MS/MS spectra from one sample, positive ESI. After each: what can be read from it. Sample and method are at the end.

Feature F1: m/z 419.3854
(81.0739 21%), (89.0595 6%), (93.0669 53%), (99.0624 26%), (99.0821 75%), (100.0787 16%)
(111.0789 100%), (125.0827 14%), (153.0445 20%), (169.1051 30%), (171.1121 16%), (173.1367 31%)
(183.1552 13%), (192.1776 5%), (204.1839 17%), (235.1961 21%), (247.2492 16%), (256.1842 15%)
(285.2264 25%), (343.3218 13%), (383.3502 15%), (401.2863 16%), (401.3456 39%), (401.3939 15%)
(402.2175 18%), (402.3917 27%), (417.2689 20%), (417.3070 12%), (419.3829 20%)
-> Small ions: 99.0821 C6H11O+, 89.0595 C4H9O2+. No confident formula. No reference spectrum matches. tR 557 s.

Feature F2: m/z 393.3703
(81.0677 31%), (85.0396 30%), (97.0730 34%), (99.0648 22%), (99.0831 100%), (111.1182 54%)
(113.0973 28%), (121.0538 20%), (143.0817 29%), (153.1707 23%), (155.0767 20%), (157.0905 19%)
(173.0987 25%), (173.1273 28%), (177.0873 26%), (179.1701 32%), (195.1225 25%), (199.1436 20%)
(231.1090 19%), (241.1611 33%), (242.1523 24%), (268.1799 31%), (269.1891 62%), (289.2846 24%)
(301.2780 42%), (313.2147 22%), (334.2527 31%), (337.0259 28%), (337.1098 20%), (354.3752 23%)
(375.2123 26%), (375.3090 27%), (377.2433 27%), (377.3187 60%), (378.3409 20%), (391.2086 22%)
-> Small ions: 111.1182 C8H15+, 99.0648 C3H7N4+, 85.0396 C3H5N2O+. No confident formula. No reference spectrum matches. tR 553 s.

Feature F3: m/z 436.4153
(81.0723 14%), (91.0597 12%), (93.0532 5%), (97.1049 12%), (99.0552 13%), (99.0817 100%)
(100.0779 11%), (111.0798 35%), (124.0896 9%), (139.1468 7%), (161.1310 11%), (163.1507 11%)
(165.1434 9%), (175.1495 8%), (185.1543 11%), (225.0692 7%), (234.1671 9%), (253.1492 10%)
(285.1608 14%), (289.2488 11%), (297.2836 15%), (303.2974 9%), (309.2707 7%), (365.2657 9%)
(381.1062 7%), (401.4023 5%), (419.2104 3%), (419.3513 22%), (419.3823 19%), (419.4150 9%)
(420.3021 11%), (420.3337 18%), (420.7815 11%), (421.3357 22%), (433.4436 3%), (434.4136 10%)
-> Small ions: 139.1468 C10H19+. Formula candidates: C28H54NO2+ (27% of fragment height). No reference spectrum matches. tR 559 s.

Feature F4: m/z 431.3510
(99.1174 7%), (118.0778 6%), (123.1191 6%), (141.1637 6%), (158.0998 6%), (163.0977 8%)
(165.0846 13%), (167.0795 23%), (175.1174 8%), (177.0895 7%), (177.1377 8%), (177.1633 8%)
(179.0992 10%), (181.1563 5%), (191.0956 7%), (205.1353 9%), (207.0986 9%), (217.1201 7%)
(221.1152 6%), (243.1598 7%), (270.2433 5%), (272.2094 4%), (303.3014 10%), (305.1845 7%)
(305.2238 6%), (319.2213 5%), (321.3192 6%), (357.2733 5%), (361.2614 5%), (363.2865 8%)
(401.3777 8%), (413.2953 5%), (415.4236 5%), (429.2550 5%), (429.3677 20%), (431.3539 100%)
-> Precursor loses C5H8 to 363.2865. Small ions: 141.1637 C10H21+, 99.1174 C7H15+. No confident formula. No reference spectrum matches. tR 552 s.

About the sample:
Source given for the study: environmental samples
Acquired on: maXis
Material: soil swab near human cadaver
Treatment: cadaver decomposition
Setting: temperate forest facility
Method: reverse phase C18, positive ESI, maXis II
Data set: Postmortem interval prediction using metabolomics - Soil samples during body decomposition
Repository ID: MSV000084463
